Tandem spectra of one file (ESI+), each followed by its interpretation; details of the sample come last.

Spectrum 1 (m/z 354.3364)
214.918: 1000 | 97.102: 601 [C7H13+] | 83.086: 572 [C6H11+] | 319.300: 508 [C22H39O+ (loss of H2O + NH3)] | 69.071: 482 [C5H9+] | 214.931: 427 | 354.337: 389 [precursor] | 95.086: 352 [C7H11+] | 109.101: 345 [C8H13+] | 111.117: 305 [C8H15+] | 81.070: 293 [C6H9+] | 57.071: 219 [C4H9+] | 71.086: 193 [C5H11+] | 313.329: 175 | 336.326: 170 [C22H42NO+ (loss of H2O)] | 103.076: 167 [C5H11O2+] | 301.289: 164 | 135.117: 145 [C10H15+] | 121.101: 137 [C9H13+] | 175.148: 124 [C13H19+] | 123.117: 116 [C9H15+] | 55.055: 112 [C4H7+]
Assignment: Likely formula C22H43NO2 ([M+H]+, ion C22H44NO2+). Eluted at 694 s.

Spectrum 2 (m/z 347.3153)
89.060: 1000 | 151.096: 458 [C6H15O4+] | 71.086: 311 [C5H11+] | 57.071: 241 [C4H9+] | 133.086: 206 | 85.102: 201 [C6H13+] | 130.086: 178 | 107.071: 58 [C4H11O3+] | 83.086: 47 [C6H11+] | 95.086: 42 [C7H11+] | 109.102: 42 [C8H13+]
Assignment: [M+H]+ of C20H42O4; a weak lead is 2-[2-(2-tetradecoxyethoxy)ethoxy]ethanol, CCCCCCCCCCCCCCOCCOCCOCCO or something close to it. Likely class: Organooxygen compounds. Eluted at 696 s.
Structure candidates for C20H42O4 [M+H]+, most likely first: 0.48 2-[2-(2-tetradecoxyethoxy)ethoxy]ethanol, CCCCCCCCCCCCCCOCCOCCOCCO; 0.52 something else

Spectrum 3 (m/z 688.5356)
494.493: 1000 [C32H64NO2+] | 512.504: 448 [C32H66NO3+] | 284.295: 307 [C18H38NO+] | 228.232: 220 [C14H30NO+] | 266.284: 174 [C18H36N+] | 60.045: 105 [C2H6NO+] | 95.086: 75 [C7H11+] | 302.305: 69 [C18H40NO2+] | 81.071: 65 [C6H9+] | 476.483: 57 [C32H62NO+] | 105.070: 42 [C8H9+]
Assignment: Likely alpha-glucuronyl ceramide, CCCCCCCCCCCCCCCC(O)C(COC1OC(C(=O)O)C(O)C(O)C1O)NC(=O)CCCCCCCCCCCCC or a close isomer (C38H73NO9, [M+H]+). Likely class: Sphingolipids. Eluted at 697 s.
Structure candidates for C38H73NO9 [M+H]+, most likely first: 0.74 alpha-glucuronyl ceramide, CCCCCCCCCCCCCCCC(O)C(COC1OC(C(=O)O)C(O)C(O)C1O)NC(=O)CCCCCCCCCCCCC; 0.26 something else

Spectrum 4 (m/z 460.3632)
203.128: 1000 [C10H19O4+] | 215.125: 986 | 215.112: 720 | 125.096: 415 [C8H13O+] | 97.102: 353 [C7H13+] | 83.086: 318 [C6H11+] | 175.096: 269 [C8H15O4+] | 393.336: 263 | 111.081: 261 [C7H11O+] | 189.112: 261 [C9H17O4+] | 361.310: 255 | 95.086: 240 [C7H11+] | 319.263: 223 | 301.237: 188 [C17H33O4+] | 69.071: 187 [C5H9+] | 109.101: 182 [C8H13+] | 157.086: 181 [C8H13O3+] | 153.091: 176 [C9H13O2+] | 135.117: 173 [C10H15+] | 107.086: 154 [C8H11+] | 119.086: 150 [C9H11+] | 379.284: 144
Assignment: Likely formula C25H46O6 ([M+NH4]+, ion C25H50NO6+). Eluted at 697 s.

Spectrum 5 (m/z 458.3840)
215.234: 1000 | 391.321: 427 [C25H43O3+ (loss of CH9NO2)] | 95.086: 398 [C7H11+] | 409.331: 346 [C25H45O4+ (loss of CH7NO)] | 359.294: 344 | 215.221: 331 | 377.305: 281 | 109.101: 239 [C8H13+] | 123.117: 227 [C9H15+] | 81.071: 217 [C6H9+] | 83.086: 185 [C6H11+] | 363.326: 181 [C24H43O2+ (loss of C2H9NO3)] | 97.102: 178 [C7H13+] | 69.071: 169 [C5H9+] | 349.310: 137 [C23H41O2+] | 395.316: 135 [C24H43O4+ (loss of C2H9NO)] | 137.133: 118 [C10H17+] | 149.133: 110 [C11H17+] | 135.117: 105 [C10H15+] | 121.101: 104 [C9H13+] | 57.071: 100 [C4H9+] | 381.335: 98
Assignment: Likely formula C26H48O5 ([M+NH4]+, ion C26H52NO5+). Eluted at 698 s.

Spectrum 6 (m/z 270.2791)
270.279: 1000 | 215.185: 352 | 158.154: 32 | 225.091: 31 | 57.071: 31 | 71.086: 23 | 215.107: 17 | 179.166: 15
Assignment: Best ion formula, uncertain: C17H36NO+. Eluted at 699 s.

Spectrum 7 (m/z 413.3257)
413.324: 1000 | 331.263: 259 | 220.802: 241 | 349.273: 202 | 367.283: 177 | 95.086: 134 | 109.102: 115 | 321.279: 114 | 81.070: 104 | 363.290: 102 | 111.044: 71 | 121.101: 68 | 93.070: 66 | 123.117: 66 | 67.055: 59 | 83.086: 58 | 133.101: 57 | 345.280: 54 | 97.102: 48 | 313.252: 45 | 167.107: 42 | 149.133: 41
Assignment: Small ions: 149.133 C11H17+, 133.101 C10H13+, 123.117 C9H15+, 121.101 C9H13+, 111.044 C6H7O2+, 109.102 C8H13+, 97.102 C7H13+, 95.086 C7H11+, 93.070 C7H9+, 83.086 C6H11+, 81.070 C6H9+, 67.055 C5H7+. Formula: undetermined. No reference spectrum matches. Eluted at 699 s.

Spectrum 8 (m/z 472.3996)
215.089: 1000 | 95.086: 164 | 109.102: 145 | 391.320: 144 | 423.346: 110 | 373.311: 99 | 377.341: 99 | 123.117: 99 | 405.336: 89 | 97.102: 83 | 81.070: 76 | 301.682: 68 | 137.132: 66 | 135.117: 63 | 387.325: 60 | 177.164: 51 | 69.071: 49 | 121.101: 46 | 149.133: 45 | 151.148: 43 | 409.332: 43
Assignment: The ion is C27H54NO5+. This scan alone may not settle the call. Eluted at 700 s.

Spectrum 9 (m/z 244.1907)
163.148: 1000 [C12H19+ (loss of CH7NO3)] | 181.159: 861 [C12H21O+ (loss of CH5NO2)] | 214.948: 585 | 83.086: 509 [C6H11+] | 81.070: 502 [C6H9+] | 97.102: 494 [C7H13+] | 214.961: 485 | 226.180: 405 [C13H24NO2+ (loss of H2O)] | 69.071: 308 [C5H9+] | 244.191: 307 [precursor] | 107.086: 268 [C8H11+] | 121.101: 261 [C9H13+] | 107.050: 216 [C7H7O+] | 95.086: 191 [C7H11+] | 198.186: 175 [C12H24NO+ (loss of CH2O2)] | 138.092: 140 | 97.065: 140 [C6H9O+] | 67.055: 124 [C5H7+] | 111.081: 106 [C7H11O+] | 85.065: 90 [C5H9O+] | 55.055: 88 [C4H7+] | 123.117: 85 [C9H15+]
Assignment: Likely formula C13H25NO3 ([M+H]+, ion C13H26NO3+). Eluted at 701 s.
Structure candidates for C13H25NO3 [M+H]+, most likely first: 0.13 13-amino-13-oxotridecanoic acid, NC(=O)CCCCCCCCCCCC(=O)O (in silico); 0.87 something else

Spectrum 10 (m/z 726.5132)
726.512: 1000 [precursor] | 550.481: 766 [C32H65NNaO4+] | 293.048: 60 | 560.121: 57 | 80.955: 54 | 564.319: 49 | 169.143: 46 | 285.056: 45 | 75.992: 42 | 55.933: 42 | 109.934: 41 | 114.090: 39 | 226.068: 38
Assignment: [M+Na]+ of C38H73NO10; a weak lead is Alpha-Galactouronosylceramide II, CCCCCCCCCCCCCCCC(O)C(COC1OC(C(=O)O)C(O)C(O)C1O)NC(=O)C(O)CCCCCCCCCCCC or something close to it. Another ion of the same compound would help confirm this. Eluted at 704 s.

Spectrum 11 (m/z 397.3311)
333.279: 1000 [C22H37O2+ (loss of C2H8O2)] | 215.111: 667 | 215.124: 597 | 95.086: 284 [C7H11+] | 305.283: 278 | 69.071: 272 [C5H9+] | 83.086: 235 [C6H11+] | 81.070: 234 [C6H9+] | 149.133: 206 [C11H17+] | 109.101: 193 [C8H13+] | 365.305: 181 | 97.102: 173 [C7H13+] | 121.101: 167 [C9H13+] | 111.117: 162 [C8H15+] | 93.070: 157 [C7H9+] | 67.055: 133 [C5H7+] | 287.273: 130 [C21H35+] | 135.117: 122 [C10H15+] | 383.314: 121 | 123.117: 105 [C9H15+] | 347.294: 103 [C23H39O2+ (loss of CH6O2)] | 125.096: 99 [C8H13O+]
Assignment: Likely formula C24H44O4 ([M+H]+, ion C24H45O4+). Eluted at 705 s.
Structure candidates for C24H44O4 [M+H]+, most likely first: 0.44 dimethyl (E)-docos-11-enedioate, COC(=O)CCCCCCCCCC=CCCCCCCCCCC(=O)OC; 0.56 something else

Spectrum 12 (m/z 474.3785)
245.175: 1000 [C13H25O4+] | 259.190: 861 [C14H27O4+] | 215.235: 748 | 215.221: 726 | 149.133: 498 [C11H17+] | 163.148: 367 [C12H19+] | 231.159: 337 [C12H23O4+] | 135.117: 316 [C10H15+] | 95.086: 296 [C7H11+] | 167.143: 287 [C11H19O+] | 69.071: 259 [C5H9+] | 333.279: 240 | 83.086: 239 [C6H11+] | 443.337: 224 [C25H47O6+ (loss of CH5N)] | 273.206: 199 [C15H29O4+] | 189.112: 194 [C9H17O4+] | 97.102: 193 [C7H13+] | 107.086: 186 [C8H11+] | 121.101: 182 [C9H13+] | 365.305: 180 [C23H41O3+] | 81.070: 161 [C6H9+] | 111.117: 155 [C8H15+]
Assignment: Likely formula C26H48O6 ([M+NH4]+, ion C26H52NO6+). Eluted at 707 s.

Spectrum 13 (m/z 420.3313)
171.138: 1000 [C10H19O2+] | 221.036: 124 | 221.004: 102 | 57.071: 93 [C4H9+] | 221.025: 72 | 185.154: 58 [C11H21O2+] | 106.065: 46 | 221.047: 40
Assignment: Likely Triethylene glycol bis(2-ethylhexanoate), CCCCC(CC)C(=O)OCCOCCOCCOC(=O)C(CC)CCCC or a close isomer (C22H42O6, [M+NH4]+). Eluted at 707 s.
Structure candidates for C22H42O6 [M+NH4]+, most likely first: 0.38 Triethylene glycol bis(2-ethylhexanoate), CCCCC(CC)C(=O)OCCOCCOCCOC(=O)C(CC)CCCC; 0.06 2-[2-(2-octanoyloxyethoxy)ethoxy]ethyl octanoate, CCCCCCCC(=O)OCCOCCOCCOC(=O)CCCCCCC; 0.56 something else

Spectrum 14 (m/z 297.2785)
247.242: 1000 [C18H31+ (loss of CH6O2)] | 265.253: 776 [C18H33O+ (loss of CH4O)] | 83.086: 598 [C6H11+] | 135.117: 595 [C10H15+] | 256.263: 589 | 69.071: 568 [C5H9+] | 97.102: 558 [C7H13+] | 121.101: 522 [C9H13+] | 95.086: 514 [C7H11+] | 81.070: 448 [C6H9+] | 149.133: 436 [C11H17+] | 57.071: 391 [C4H9+] | 109.101: 345 [C8H13+] | 71.086: 307 [C5H11+] | 111.117: 290 [C8H15+] | 107.086: 251 [C8H11+] | 163.148: 248 [C12H19+] | 177.164: 203 | 97.065: 203 [C6H9O+] | 93.070: 198 [C7H9+] | 123.117: 190 [C9H15+] | 85.102: 182 [C6H13+]
Assignment: Likely formula C19H36O2 ([M+H]+, ion C19H37O2+). Eluted at 708 s.

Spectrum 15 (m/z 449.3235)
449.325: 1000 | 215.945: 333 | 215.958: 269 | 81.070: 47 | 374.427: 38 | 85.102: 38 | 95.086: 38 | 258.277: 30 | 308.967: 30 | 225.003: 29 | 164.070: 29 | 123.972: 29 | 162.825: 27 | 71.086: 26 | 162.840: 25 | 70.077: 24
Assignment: The ion is C25H46NaO5+. Another ion of the same compound would help confirm this. Eluted at 709 s.

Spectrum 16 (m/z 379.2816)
379.282: 1000 [precursor] | 338.342: 245 | 95.086: 69 [C7H11+] | 319.261: 65 [C19H36NaO2+ (loss of C2H4O2)] | 83.086: 61 [C6H11+] | 97.102: 59 [C7H13+] | 321.315: 57 | 81.070: 55 [C6H9+] | 69.071: 51 [C5H9+] | 109.102: 46 [C8H13+] | 347.294: 39 | 57.071: 37 [C4H9+] | 121.102: 36 [C9H13+] | 135.117: 35 [C10H15+] | 107.086: 29 [C8H11+] | 123.117: 27 [C9H15+] | 256.263: 25 | 85.102: 24 [C6H13+] | 163.148: 24 [C12H19+] | 347.258: 23 | 303.306: 21 | 111.081: 20 [C7H11O+]
Assignment: Likely formula C21H40O4 ([M+Na]+, ion C21H40NaO4+). Another ion of the same compound would help confirm this. Eluted at 709 s.

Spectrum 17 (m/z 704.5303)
510.488: 1000 [C32H64NO3+] | 528.499: 379 [C32H66NO4+] | 284.295: 236 [C18H38NO+] | 266.284: 192 [C18H36N+] | 244.227: 102 [C14H30NO2+] | 492.477: 93 | 60.045: 75 [C2H6NO+] | 95.086: 54 [C7H11+]
Assignment: [M+H]+ of C38H73NO10; a weak lead is Alpha-Galactouronosylceramide II, CCCCCCCCCCCCCCCC(O)C(COC1OC(C(=O)O)C(O)C(O)C1O)NC(=O)C(O)CCCCCCCCCCCC or something close to it. Eluted at 712 s.
Structure candidates for C38H73NO10 [M+H]+, most likely first: 0.70 Alpha-Galactouronosylceramide II, CCCCCCCCCCCCCCCC(O)C(COC1OC(C(=O)O)C(O)C(O)C1O)NC(=O)C(O)CCCCCCCCCCCC; 0.30 something else

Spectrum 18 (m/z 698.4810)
698.482: 1000 [precursor] | 522.450: 641 [C30H61NNaO4+] | 221.024: 141 | 221.035: 118 | 221.008: 104 | 220.989: 78 | 500.107: 43 | 458.905: 37 | 194.785: 36 | 615.569: 36 | 124.039: 35 [C6H6NO2+] | 384.144: 34 | 599.627: 34 | 99.872: 33 | 221.015: 32 | 334.986: 32 | 266.872: 31 | 79.934: 30 | 61.011: 30
Assignment: Likely formula C36H69NO10 ([M+Na]+, ion C36H69NNaO10+). Another ion of the same compound would help confirm this. Eluted at 716 s.

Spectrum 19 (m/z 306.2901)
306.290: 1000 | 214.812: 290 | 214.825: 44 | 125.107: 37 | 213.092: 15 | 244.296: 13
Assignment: Best ion formula, uncertain: C19H36N3+. This scan alone may not settle the call. Eluted at 719 s.

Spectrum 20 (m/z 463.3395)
463.339: 1000 [precursor] | 374.945: 23 | 201.151: 20 | 152.023: 19 | 229.108: 19 [C11H17O5+] | 166.996: 18 [C5H4NaO5+]
Assignment: Likely formula C26H48O5 ([M+Na]+, ion C26H48NaO5+). Another ion of the same compound would help confirm this. Eluted at 725 s.

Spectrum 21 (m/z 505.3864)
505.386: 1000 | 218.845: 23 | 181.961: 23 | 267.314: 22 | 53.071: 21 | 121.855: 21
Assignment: Best ion formula, uncertain: C29H54NaO5+. Another ion of the same compound would help confirm this. Eluted at 728 s.

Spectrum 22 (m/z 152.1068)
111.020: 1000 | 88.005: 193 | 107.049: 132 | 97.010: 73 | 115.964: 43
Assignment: Best ion formula, uncertain: C9H14NO+. Much of the strong signal is not assigned to this ion. Eluted at 732 s.

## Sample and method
Source given for the study: environmental samples
Method: laboratory 8
Material: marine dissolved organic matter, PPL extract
Extract: PPL solid-phase extraction
Dataset: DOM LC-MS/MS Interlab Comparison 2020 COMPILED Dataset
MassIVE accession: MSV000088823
